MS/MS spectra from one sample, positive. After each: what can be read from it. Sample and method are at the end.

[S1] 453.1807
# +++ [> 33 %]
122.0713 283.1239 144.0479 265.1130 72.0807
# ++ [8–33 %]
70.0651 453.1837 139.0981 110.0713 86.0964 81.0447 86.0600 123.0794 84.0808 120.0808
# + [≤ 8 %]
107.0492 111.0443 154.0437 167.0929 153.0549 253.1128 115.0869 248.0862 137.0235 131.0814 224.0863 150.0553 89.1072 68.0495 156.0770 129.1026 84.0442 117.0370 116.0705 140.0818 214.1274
Formula candidates: C20H29N4O6S+ 0.28. Fragments with one fitting formula: 167.0929 C7H11N4O+, 153.0549 C8H9O3+, 139.0981 C6H11N4+, 122.0713 C6H8N3+, 120.0808 C8H10N+, 115.0869 C5H11N2O+, 111.0443 C6H7O2+, 110.0713 C5H8N3+, 107.0492 C7H7O+, 86.0964 C5H12N+, 86.0600 C4H8NO+, 84.0808 C5H10N+, 81.0447 C4H5N2+, 72.0807 C4H10N+, 70.0651 C4H8N+. Often a marker: 70.0651 (proline immonium); isomers are possible. It comes off at 145 s.

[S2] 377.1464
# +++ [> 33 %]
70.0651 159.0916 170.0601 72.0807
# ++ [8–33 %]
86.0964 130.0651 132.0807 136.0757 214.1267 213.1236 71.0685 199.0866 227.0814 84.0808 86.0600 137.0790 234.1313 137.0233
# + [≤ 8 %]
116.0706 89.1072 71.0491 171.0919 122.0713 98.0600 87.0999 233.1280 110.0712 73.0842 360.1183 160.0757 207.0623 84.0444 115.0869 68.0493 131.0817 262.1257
[M+H]+ of C17H20N4O6; a weak lead is NC(Cc1c[nH]c2ccccc12)C(=O)NCC(=O)NC(CC(=O)O)C(=O)O or something close to it. Class: Polypeptides. It comes off at 145 s.
Peaks: 70.0651 = C4H8N+; 71.0491 = C4H7O+; 72.0807 = C4H10N+; 84.0808 = C5H10N+; 86.0600 = C4H8NO+; 86.0964 = C5H12N+; 89.1072 = C4H13N2+; 98.0600 = C5H8NO+; 110.0712 = C5H8N3+; 116.0706 = C5H10NO2+; 122.0713 = C6H8N3+; 130.0651 = C9H8N+; 132.0807 = C9H10N+; 136.0757 = C8H10NO+; 137.0233 = C7H5O3+; 159.0916 = C10H11N2+; 170.0601 = C11H8NO+; 171.0919 = C11H11N2+; 199.0866 = C12H11N2O+; 213.1236 = C10H17N2O3+; 227.0814 = C13H11N2O2+; 233.1280 = C13H17N2O2+
Chance of each structure for C17H20N4O6 [M+H]+: NC(Cc1c[nH]c2ccccc12)C(=O)NCC(=O)NC(CC(=O)O)C(=O)O (0.37); not listed (0.63)

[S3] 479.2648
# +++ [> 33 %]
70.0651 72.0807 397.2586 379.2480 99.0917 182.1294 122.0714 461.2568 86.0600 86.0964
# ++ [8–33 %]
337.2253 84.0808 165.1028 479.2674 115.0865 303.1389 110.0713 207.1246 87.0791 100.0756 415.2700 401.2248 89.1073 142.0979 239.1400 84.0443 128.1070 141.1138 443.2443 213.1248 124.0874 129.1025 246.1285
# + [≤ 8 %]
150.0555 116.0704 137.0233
Formula candidates: C27H35N4O4+ 0.10. Neutral losses: 2 H2O to 443.2443. Fragments with one fitting formula: 165.1028 C9H13N2O+, 141.1138 C6H13N4+, 129.1025 C6H13N2O+, 128.1070 C7H14NO+, 122.0714 C6H8N3+, 116.0704 C5H10NO2+, 115.0865 C5H11N2O+, 110.0713 C5H8N3+, 100.0756 C5H10NO+, 99.0917 C5H11N2+, 89.1073 C4H13N2+, 86.0964 C5H12N+, 86.0600 C4H8NO+, 84.0808 C5H10N+, 84.0443 C4H6NO+, 72.0807 C4H10N+, 70.0651 C4H8N+. Often a marker: 110.0713 (histidine immonium), 86.0964 (leucine or isoleucine immonium), 84.0808 (lysine or pipecolate immonium); isomers are possible. It comes off at 145 s.

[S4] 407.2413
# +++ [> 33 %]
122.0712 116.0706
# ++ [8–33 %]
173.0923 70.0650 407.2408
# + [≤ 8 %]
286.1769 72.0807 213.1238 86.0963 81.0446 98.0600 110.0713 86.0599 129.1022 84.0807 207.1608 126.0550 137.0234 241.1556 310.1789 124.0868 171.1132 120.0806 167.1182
Formula candidates: C19H31N6O4+ 0.18. Fragments with one fitting formula: 173.0923 C7H13N2O3+, 122.0712 C6H8N3+, 116.0706 C5H10NO2+, 72.0807 C4H10N+, 70.0650 C4H8N+. Often a marker: 70.0650 (proline immonium); isomers are possible. It comes off at 146 s.

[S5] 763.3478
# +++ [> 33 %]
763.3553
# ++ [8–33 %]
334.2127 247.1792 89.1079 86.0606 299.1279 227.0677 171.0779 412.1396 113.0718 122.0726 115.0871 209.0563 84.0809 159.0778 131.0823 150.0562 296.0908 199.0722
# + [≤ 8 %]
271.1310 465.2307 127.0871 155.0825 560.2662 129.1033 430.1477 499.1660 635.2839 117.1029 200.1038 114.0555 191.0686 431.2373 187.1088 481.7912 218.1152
Neutral losses: C8H13NO5 to 560.2662. Fragments with one fitting formula: 127.0871 C6H11N2O+, 117.1029 C5H13N2O+, 115.0871 C5H11N2O+, 114.0555 C5H8NO2+, 89.1079 C4H13N2+, 86.0606 C4H8NO+, 84.0809 C5H10N+. Often a marker: 84.0809 (lysine or pipecolate immonium); isomers are possible. It comes off at 147 s.

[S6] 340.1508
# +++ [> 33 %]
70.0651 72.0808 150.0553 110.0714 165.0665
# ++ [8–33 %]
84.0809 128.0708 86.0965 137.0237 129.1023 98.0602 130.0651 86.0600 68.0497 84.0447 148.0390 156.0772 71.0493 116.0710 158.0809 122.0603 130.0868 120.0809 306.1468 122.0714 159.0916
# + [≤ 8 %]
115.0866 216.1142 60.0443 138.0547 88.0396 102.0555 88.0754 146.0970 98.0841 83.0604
Best ion formula, uncertain: C15H22N3O6+. Another ion of the same compound would help confirm this. It comes off at 147 s.
Peaks: 60.0443 = C2H6NO+; 68.0497 = C4H6N+; 70.0651 = C4H8N+; 71.0493 = C4H7O+; 72.0808 = C4H10N+; 83.0604 = C4H7N2+; 84.0447 = C4H6NO+; 84.0809 = C5H10N+; 86.0600 = C4H8NO+; 86.0965 = C5H12N+; 88.0396 = C3H6NO2+; 88.0754 = C4H10NO+; 98.0602 = C5H8NO+; 102.0555 = C4H8NO2+; 110.0714 = C5H8N3+; 115.0866 = C5H11N2O+; 116.0710 = C5H10NO2+; 120.0809 = C8H10N+; 122.0603 = C7H8NO+; 122.0714 = C6H8N3+; 128.0708 = C6H10NO2+; 129.1023 = C6H13N2O+; 130.0651 = C9H8N+; 130.0868 = C6H12NO2+; 137.0237 = C7H5O3+; 138.0547 = C7H8NO2+; 146.0970 = C10H12N+; 148.0390 = C8H6NO2+; 150.0553 = C8H8NO2+; 156.0772 = C6H10N3O2+; 158.0809 = C7H12NO3+; 159.0916 = C10H11N2+; 165.0665 = C8H9N2O2+; 216.1142 = C12H14N3O+

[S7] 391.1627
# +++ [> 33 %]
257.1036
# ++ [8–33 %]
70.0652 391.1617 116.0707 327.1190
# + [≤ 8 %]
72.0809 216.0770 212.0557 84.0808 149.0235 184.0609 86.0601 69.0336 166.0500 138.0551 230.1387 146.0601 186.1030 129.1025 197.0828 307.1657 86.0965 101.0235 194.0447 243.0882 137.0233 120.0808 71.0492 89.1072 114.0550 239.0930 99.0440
Formula candidates: C18H23N4O6+ 0.14. Fragments with one fitting formula: 116.0707 C5H10NO2+, 72.0809 C4H10N+, 70.0652 C4H8N+. Often a marker: 70.0652 (proline immonium); isomers are possible. It comes off at 147 s.

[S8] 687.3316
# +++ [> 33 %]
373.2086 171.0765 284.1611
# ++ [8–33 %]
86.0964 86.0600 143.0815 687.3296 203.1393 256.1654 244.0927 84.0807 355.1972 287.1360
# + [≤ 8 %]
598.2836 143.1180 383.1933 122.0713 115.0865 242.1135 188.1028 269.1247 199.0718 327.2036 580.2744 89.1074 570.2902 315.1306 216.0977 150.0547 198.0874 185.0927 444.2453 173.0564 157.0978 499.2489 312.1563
Best ion formula, uncertain: C28H47N8O12+. It comes off at 147 s.
Peaks: 84.0807 = C5H10N+; 86.0600 = C4H8NO+; 86.0964 = C5H12N+; 89.1074 = C4H13N2+; 115.0865 = C5H11N2O+; 122.0713 = C6H8N3+; 143.0815 = C6H11N2O2+; 143.1180 = C7H15N2O+; 171.0765 = C7H11N2O3+; 188.1028 = C7H14N3O3+; 199.0718 = C8H11N2O4+; 203.1393 = C9H19N2O3+; 216.0977 = C8H14N3O4+; 242.1135 = C10H16N3O4+; 244.0927 = C9H14N3O5+; 256.1654 = C12H22N3O3+; 269.1247 = C11H17N4O4+; 383.1933 = C17H27N4O6+; 598.2836 = C25H40N7O10+ (loss of C3H7NO2); 687.3296 = C28H47N8O12+ (precursor)

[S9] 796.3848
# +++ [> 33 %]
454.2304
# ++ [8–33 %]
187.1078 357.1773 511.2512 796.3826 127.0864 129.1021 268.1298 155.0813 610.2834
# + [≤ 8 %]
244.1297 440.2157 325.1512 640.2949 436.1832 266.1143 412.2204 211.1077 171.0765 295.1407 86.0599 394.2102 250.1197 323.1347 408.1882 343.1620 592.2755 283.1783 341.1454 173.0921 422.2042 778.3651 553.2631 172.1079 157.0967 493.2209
Best ion formula, uncertain: C34H54N9O13+. It comes off at 148 s.
Peaks: 127.0864 = C6H11N2O+; 129.1021 = C6H13N2O+; 155.0813 = C7H11N2O2+; 187.1078 = C8H15N2O3+; 211.1077 = C10H15N2O3+; 610.2834 = C26H40N7O10+; 796.3826 = C34H54N9O13+ (precursor)

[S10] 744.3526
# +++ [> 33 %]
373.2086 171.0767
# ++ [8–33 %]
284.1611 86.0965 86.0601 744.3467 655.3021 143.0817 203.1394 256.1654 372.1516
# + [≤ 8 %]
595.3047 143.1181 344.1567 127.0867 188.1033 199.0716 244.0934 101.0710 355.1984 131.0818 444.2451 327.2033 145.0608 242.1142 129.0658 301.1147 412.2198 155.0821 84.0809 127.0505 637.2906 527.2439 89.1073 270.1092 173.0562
Best ion formula, uncertain: C30H50N9O13+. It comes off at 148 s.
Peaks: 86.0601 = C4H8NO+; 86.0965 = C5H12N+; 101.0710 = C4H9N2O+; 127.0867 = C6H11N2O+; 131.0818 = C5H11N2O2+; 143.0817 = C6H11N2O2+; 143.1181 = C7H15N2O+; 171.0767 = C7H11N2O3+; 188.1033 = C7H14N3O3+; 199.0716 = C8H11N2O4+; 203.1394 = C9H19N2O3+; 256.1654 = C12H22N3O3+; 595.3047 = C22H43N8O11+; 655.3021 = C27H43N8O11+ (loss of C3H7NO2); 744.3467 = C30H50N9O13+ (precursor)

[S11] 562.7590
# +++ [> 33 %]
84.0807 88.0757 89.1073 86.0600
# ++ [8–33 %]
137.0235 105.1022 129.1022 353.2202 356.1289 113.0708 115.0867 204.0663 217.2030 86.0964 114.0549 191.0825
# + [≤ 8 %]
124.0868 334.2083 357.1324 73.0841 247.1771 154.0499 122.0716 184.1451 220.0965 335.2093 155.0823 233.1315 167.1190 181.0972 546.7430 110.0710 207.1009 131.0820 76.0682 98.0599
Fragments with one fitting formula: 154.0499 C7H8NO3+, 129.1022 C6H13N2O+, 124.0868 C6H10N3+, 115.0867 C5H11N2O+, 114.0549 C5H8NO2+, 113.0708 C5H9N2O+, 105.1022 C4H13N2O+, 89.1073 C4H13N2+, 88.0757 C4H10NO+, 86.0964 C5H12N+, 86.0600 C4H8NO+, 84.0807 C5H10N+. Often a marker: 84.0807 (lysine or pipecolate immonium); isomers are possible. It comes off at 148 s.

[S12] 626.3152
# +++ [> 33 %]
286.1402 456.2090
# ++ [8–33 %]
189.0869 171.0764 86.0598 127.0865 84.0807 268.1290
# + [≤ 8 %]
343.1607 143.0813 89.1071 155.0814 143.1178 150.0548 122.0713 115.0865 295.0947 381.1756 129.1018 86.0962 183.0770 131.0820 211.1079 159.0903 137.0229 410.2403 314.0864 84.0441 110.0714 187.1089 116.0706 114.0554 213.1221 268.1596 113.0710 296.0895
Best ion formula, uncertain: C27H44N7O10+. It comes off at 149 s.
Peaks: 84.0807 = C5H10N+; 86.0598 = C4H8NO+; 89.1071 = C4H13N2+; 115.0865 = C5H11N2O+; 122.0713 = C6H8N3+; 127.0865 = C6H11N2O+; 143.0813 = C6H11N2O2+; 143.1178 = C7H15N2O+; 150.0548 = C8H8NO2+; 155.0814 = C7H11N2O2+; 171.0764 = C7H11N2O3+; 189.0869 = C7H13N2O4+; 268.1290 = C12H18N3O4+; 295.0947 = C14H11N6O2+; 456.2090 = C19H30N5O8+

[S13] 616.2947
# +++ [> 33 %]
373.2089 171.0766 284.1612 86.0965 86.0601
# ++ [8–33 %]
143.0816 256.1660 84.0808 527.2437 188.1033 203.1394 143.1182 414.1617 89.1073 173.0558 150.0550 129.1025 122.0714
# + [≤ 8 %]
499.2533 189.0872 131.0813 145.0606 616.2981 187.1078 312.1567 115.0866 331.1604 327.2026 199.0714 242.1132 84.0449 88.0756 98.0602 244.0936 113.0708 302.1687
C25H42N7O11+; most likely C25H41N7O11 as [M+H]+. No structure assigned. It comes off at 149 s.
Peaks: 84.0449 = C4H6NO+; 84.0808 = C5H10N+; 86.0601 = C4H8NO+; 86.0965 = C5H12N+; 88.0756 = C4H10NO+; 89.1073 = C4H13N2+; 115.0866 = C5H11N2O+; 122.0714 = C6H8N3+; 129.1025 = C6H13N2O+; 131.0813 = C5H11N2O2+; 143.0816 = C6H11N2O2+; 143.1182 = C7H15N2O+; 145.0606 = C5H9N2O3+; 150.0550 = C8H8NO2+; 171.0766 = C7H11N2O3+; 173.0558 = C6H9N2O4+; 187.1078 = C8H15N2O3+; 188.1033 = C7H14N3O3+; 189.0872 = C7H13N2O4+; 199.0714 = C8H11N2O4+; 203.1394 = C9H19N2O3+; 242.1132 = C10H16N3O4+; 256.1660 = C12H22N3O3+; 373.2089 = C16H29N4O6+; 414.1617 = C16H24N5O8+; 616.2981 = C25H42N7O11+ (precursor)

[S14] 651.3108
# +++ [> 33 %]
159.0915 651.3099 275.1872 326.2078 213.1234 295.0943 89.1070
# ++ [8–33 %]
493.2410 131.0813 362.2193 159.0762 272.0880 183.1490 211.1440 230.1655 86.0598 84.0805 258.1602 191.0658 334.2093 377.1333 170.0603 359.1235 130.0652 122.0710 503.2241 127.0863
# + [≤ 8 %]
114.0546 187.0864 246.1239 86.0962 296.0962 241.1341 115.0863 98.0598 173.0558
Best ion formula, uncertain: C28H43N8O10+. It comes off at 149 s.
Peaks: 84.0805 = C5H10N+; 86.0598 = C4H8NO+; 86.0962 = C5H12N+; 89.1070 = C4H13N2+; 98.0598 = C5H8NO+; 114.0546 = C5H8NO2+; 115.0863 = C5H11N2O+; 122.0710 = C6H8N3+; 127.0863 = C6H11N2O+; 130.0652 = C9H8N+; 131.0813 = C5H11N2O2+; 159.0762 = C6H11N2O3+; 159.0915 = C10H11N2+; 170.0603 = C11H8NO+; 173.0558 = C6H9N2O4+; 183.1490 = C10H19N2O+; 187.0864 = C11H11N2O+; 191.0658 = C6H11N2O5+; 211.1440 = C11H19N2O2+; 213.1234 = C10H17N2O3+; 230.1655 = C14H20N3+; 241.1341 = C15H17N2O+; 246.1239 = C13H16N3O2+; 258.1602 = C15H20N3O+; 272.0880 = C10H14N3O6+; 275.1872 = C15H23N4O+; 295.0943 = C14H11N6O2+; 334.2093 = C13H28N5O5+; 359.1235 = C18H19N2O6+; 362.2193 = C18H28N5O3+; 493.2410 = C22H33N6O7+; 503.2241 = C23H31N6O7+; 651.3099 = C28H43N8O10+ (precursor)

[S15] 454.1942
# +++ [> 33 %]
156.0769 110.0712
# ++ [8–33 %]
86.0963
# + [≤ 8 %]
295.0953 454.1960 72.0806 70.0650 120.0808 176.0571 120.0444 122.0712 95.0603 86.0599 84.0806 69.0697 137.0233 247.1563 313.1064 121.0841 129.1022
Best ion formula, uncertain: C19H28N5O8+. Another ion of the same compound would help confirm this. It comes off at 149 s.
Peaks: 70.0650 = C4H8N+; 72.0806 = C4H10N+; 86.0963 = C5H12N+; 110.0712 = C5H8N3+; 156.0769 = C6H10N3O2+; 454.1960 = C19H28N5O8+ (precursor)

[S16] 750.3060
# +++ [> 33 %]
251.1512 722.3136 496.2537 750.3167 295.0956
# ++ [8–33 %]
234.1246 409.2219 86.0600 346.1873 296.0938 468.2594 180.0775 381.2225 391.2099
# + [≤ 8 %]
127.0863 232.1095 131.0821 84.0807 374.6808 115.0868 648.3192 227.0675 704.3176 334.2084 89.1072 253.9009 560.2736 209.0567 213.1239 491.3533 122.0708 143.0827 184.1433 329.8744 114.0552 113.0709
Formula candidates: C33H49N3NaO15+ 0.27. Fragments with one fitting formula: 131.0821 C5H11N2O2+, 122.0708 C6H8N3+, 115.0868 C5H11N2O+, 89.1072 C4H13N2+, 86.0600 C4H8NO+, 84.0807 C5H10N+. It comes off at 150 s.

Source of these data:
Species: Burkholderia
Mass spectrometer: Orbitrap ID-X
Sample: extract: XAD resin; method: Orbitrap ID-X LC-MS/MS
Title: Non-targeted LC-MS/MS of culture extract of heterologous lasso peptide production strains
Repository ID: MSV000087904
